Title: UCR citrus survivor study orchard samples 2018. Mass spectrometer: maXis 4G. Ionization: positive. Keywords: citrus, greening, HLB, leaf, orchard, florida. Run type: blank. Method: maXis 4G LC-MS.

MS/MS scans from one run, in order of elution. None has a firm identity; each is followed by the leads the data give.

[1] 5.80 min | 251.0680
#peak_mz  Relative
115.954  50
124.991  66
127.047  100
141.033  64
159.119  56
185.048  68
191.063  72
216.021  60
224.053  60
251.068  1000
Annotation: Tentative composition C14H12NaO3+. May be an in-source fragment.

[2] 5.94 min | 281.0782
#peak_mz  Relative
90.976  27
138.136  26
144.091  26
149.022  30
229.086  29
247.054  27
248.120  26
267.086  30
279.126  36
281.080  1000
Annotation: The ion is C15H14NaO4+. Another ion of the same compound would help confirm this.

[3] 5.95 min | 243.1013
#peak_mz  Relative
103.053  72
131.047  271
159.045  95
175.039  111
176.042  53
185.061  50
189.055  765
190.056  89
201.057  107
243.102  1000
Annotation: Ion C15H15O3+, likely [M+H]+ of C15H14O3; structure open. Class: Coumarins and derivatives. This scan alone may not settle the call. Confidence 0.73.
Peak formulas, by exact mass: 175.039 C10H7O3+ (C5H8 lost); 189.055 C11H9O3+ (C4H6 lost); 243.102 precursor

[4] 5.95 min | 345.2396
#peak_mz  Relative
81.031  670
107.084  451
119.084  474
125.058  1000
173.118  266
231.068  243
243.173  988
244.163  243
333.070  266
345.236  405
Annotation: Tentative composition C20H34NaO3+.

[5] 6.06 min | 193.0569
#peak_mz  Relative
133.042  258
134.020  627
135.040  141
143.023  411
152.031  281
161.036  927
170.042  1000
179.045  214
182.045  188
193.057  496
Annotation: Probably not a sample metabolite as such: calcium adduct ion, CaC6H17O2S+. Confidence 0.60.

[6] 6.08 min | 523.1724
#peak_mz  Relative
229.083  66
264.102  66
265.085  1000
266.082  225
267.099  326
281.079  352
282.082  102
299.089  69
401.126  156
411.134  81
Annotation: Ion C30H28NaO7+, likely [M+Na]+ of C30H28O7; structure open. This scan alone may not settle the call. Confidence 0.76.
Peak formulas, by exact mass: 229.083 C12H14NaO3+; 267.099 C15H16NaO3+; 281.079 C15H14NaO4+; 299.089 C15H16NaO5+

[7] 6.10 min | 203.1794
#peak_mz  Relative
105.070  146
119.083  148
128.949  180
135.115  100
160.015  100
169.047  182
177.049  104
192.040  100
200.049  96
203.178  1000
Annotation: Tentative composition C15H23+.

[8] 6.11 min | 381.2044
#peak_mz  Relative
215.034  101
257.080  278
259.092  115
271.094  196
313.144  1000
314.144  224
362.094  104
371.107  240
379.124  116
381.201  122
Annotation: Tentative composition C22H30NaO4+.

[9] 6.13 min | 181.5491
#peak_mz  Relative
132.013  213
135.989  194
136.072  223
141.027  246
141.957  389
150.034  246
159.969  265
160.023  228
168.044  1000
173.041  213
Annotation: No confident match or formula.

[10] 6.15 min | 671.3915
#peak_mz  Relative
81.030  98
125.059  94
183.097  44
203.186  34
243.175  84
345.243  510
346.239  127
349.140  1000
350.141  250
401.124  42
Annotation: [M+H]+ of C38H50N6O5; a weak lead is COc1ccc(C23CCC(CN(C(=O)C4CCC(OC(=O)N5CC(O)C5)CC4)c4nccc(-c5cnn(C(C)C)c5)n4)(CC2)CC3)cc1C or something close to it. This scan alone may not settle the call. Confidence 0.51.
Peak formulas, by exact mass: 125.059 C7H9O2+; 183.097 C5H15N2O5+; 243.175 C17H23O+; 345.243 C22H33O3+; 346.239 C21H32NO3+; 349.140 C18H17N6O2+; 401.124 C22H17N4O4+

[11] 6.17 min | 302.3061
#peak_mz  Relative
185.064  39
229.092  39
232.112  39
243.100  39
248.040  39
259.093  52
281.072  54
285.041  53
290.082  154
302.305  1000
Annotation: Tentative composition C18H40NO2+.

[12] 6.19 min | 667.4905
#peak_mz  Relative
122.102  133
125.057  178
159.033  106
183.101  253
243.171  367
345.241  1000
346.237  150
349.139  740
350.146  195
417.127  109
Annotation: Tentative composition C40H68NaO6+. This scan alone may not settle the call. Confidence 0.73.
Peak formulas, by exact mass: 125.057 C5H10NaO2+; 183.101 C10H15O3+; 243.171 C15H24NaO+

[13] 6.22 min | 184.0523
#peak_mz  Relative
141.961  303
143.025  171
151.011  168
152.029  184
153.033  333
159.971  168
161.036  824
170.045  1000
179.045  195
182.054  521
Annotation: Unknown.

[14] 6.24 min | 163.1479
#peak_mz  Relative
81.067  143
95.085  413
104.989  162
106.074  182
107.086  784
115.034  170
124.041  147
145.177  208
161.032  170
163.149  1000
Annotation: Tentative composition C12H19+.

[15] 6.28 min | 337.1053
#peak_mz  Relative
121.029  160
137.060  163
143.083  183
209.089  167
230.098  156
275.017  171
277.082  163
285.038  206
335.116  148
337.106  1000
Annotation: Tentative composition C20H17O5+. May be an in-source fragment. Much of the strong signal is not assigned to this ion.

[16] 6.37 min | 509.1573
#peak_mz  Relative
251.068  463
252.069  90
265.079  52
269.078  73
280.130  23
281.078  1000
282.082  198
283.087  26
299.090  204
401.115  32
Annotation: Ion C29H26NaO7+, likely [M+Na]+ of C29H26O7; structure open. This scan alone may not settle the call. Confidence 0.86.
Peak formulas, by exact mass: 251.068 C14H12NaO3+; 269.078 C14H14NaO4+; 281.078 C15H14NaO4+

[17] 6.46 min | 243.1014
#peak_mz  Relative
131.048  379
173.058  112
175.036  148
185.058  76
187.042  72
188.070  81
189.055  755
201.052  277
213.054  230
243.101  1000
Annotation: The ion is C15H15O3+. This scan alone may not settle the call. Confidence 0.97.
Peak formulas, by exact mass: 131.048 C9H7O+; 189.055 C11H9O3+ (C4H6 lost); 213.054 C13H9O3+ (C2H6 lost); 243.101 precursor

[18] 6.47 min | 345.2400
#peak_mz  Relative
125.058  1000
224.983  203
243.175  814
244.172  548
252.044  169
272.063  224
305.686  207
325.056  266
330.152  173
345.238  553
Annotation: The ion is C20H34NaO3+. This scan alone may not settle the call. Much of the strong signal is not assigned to this ion.

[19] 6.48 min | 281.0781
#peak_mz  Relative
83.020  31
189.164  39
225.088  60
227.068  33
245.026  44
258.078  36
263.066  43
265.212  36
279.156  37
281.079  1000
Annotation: Tentative composition C15H14NaO4+. This scan alone may not settle the call.

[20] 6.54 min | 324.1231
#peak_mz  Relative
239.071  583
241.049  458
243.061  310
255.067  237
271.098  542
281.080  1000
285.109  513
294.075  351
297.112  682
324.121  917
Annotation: Neutral losses: HCN to 297.112. Ranked ion formulas (unconfirmed): C19H18NO4+ 0.87. Under C19H18NO4+: main product ions: 297.112 C18H17O4+, 294.075 C17H12NO4+, 281.080 C17H13O4+, 241.049 C14H9O4+, 239.071 C15H11O3+.

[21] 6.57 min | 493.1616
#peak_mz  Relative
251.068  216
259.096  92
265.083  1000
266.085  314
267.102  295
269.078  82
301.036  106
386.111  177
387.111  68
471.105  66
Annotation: Ion C29H26NaO6+, likely [M+Na]+ of C29H26O6; structure open. This scan alone may not settle the call. Confidence 0.75.
Peak formulas, by exact mass: 251.068 C14H12NaO3+; 259.096 C15H15O4+; 265.083 C15H14NaO3+; 267.102 C17H15O3+; 269.078 C14H14NaO4+; 386.111 C22H19NaO5+•

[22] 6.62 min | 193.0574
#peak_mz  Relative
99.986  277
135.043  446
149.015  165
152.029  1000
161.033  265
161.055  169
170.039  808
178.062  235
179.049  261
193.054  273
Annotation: No annotation.

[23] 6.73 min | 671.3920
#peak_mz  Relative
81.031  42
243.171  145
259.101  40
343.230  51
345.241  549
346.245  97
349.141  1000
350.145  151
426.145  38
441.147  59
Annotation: Ion C38H51N6O5+, likely [M+H]+ of C38H50N6O5; structure open. This scan alone may not settle the call. Confidence 0.71.
Peak formulas, by exact mass: 243.171 C12H23N2O3+

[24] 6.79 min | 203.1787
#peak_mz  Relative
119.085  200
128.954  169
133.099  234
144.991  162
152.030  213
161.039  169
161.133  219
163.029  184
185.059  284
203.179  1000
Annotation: Tentative composition C15H23+. This scan alone may not settle the call. Much of the strong signal is not assigned to this ion.

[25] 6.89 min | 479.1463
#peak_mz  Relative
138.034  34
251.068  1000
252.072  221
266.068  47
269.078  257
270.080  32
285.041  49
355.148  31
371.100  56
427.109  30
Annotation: Tentative composition C28H24NaO6+. This scan alone may not settle the call. Confidence 0.90.
Peak formulas, by exact mass: 251.068 C14H12NaO3+; 269.078 C14H14NaO4+

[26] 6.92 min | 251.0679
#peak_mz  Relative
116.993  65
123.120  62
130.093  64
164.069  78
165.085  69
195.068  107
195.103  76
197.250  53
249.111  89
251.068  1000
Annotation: The ion is C14H12NaO3+. Another ion of the same compound would help confirm this.

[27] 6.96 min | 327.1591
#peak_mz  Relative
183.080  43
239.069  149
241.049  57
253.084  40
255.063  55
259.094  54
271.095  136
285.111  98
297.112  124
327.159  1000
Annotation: Ion C20H23O4+, likely [M+H]+ of C20H22O4; structure open. Confidence 0.99.
Chance of each structure for C20H22O4 [M+H]+: Dentatin, C=CC(C)(C)c1c2c(c(OC)c3ccc(=O)oc13)C=CC(C)(C)O2 0.29; C=CC(C)(C)c1c(OC)c2c(c3ccc(=O)oc13)OC(C)(C)C=C2 0.17; none of these 0.54
Peak formulas, by exact mass: 183.080 C13H11O+; 241.049 C14H9O4+ (C6H14 lost); 271.095 C16H15O4+ (C4H8 lost); 285.111 C17H17O4+ (C3H6 lost); 297.112 C18H17O4+ (C2H6 lost); 327.159 precursor

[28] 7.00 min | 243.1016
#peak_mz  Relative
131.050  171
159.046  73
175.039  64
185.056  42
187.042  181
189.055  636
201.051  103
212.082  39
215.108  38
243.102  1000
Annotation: The ion is C15H15O3+. This scan alone may not settle the call. Confidence 0.98.
Chance of each structure: Auraptenol, C=C(C)C(O)Cc1c(OC)ccc2ccc(=O)oc12 as [M+H-H2O]+ 0.07; Meranzin, COc1ccc2ccc(=O)oc2c1CC(O)C(C)(C)O as [M+H-2H2O]+ 0.04; 7-methoxy-8-(3-methylcyclobut-2-en-1-yl)chromen-2-one, COc1ccc2ccc(=O)oc2c1C1C=C(C)C1 as [M+H]+ 0.03; none of these 0.86
Peak formulas, by exact mass: 131.050 C9H7O+; 175.039 C10H7O3+ (C5H8 lost); 189.055 C11H9O3+ (C4H6 lost); 215.108 C14H15O2+ (CO lost); 243.102 precursor

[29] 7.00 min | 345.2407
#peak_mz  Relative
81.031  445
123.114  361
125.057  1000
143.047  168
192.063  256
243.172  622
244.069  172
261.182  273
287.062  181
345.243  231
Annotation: Tentative composition C20H34NaO3+. Confidence 0.54.
Peak formulas, by exact mass: 81.031 C3H6NaO+; 125.057 C5H10NaO2+; 143.047 C8H8NaO+; 243.172 C15H24NaO+; 261.182 C15H26NaO2+ (C5H8O lost); 345.243 precursor

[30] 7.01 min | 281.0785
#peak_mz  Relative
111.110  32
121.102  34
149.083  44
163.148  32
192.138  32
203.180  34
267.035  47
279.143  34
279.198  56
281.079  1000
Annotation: Tentative composition C15H14NaO4+. This scan alone may not settle the call.

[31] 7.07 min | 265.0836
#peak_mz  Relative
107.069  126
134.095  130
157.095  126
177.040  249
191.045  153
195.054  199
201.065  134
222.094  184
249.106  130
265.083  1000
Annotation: The ion is C15H14NaO3+. Another ion of the same compound would help confirm this. Much of the strong signal is not assigned to this ion.

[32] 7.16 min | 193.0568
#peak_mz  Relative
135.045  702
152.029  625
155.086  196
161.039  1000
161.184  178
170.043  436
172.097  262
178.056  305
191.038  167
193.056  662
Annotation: Unassigned.

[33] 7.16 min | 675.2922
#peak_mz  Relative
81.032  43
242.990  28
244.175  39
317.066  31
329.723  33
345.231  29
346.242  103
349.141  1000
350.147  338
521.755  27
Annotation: Tentative composition C40H44NaO8+. Confidence 0.64.
Peak formulas, by exact mass: 81.032 C3H6NaO+; 349.141 C20H22NaO4+

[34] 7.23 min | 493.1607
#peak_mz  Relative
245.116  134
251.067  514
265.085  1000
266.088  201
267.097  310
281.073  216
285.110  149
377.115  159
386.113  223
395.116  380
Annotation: Tentative composition C29H26NaO6+. This scan alone may not settle the call. Confidence 0.69.
Peak formulas, by exact mass: 251.067 C14H12NaO3+; 285.110 C15H18NaO4+; 377.115 C24H18NaO3+
